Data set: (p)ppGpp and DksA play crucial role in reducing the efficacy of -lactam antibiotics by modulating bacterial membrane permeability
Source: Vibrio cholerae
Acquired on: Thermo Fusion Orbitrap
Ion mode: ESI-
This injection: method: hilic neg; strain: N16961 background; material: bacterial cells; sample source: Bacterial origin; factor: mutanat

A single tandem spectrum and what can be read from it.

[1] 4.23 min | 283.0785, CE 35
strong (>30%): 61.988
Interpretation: Tentative composition C8H15N2O9-. This scan alone may not settle the call. The spectrum may be mixed.
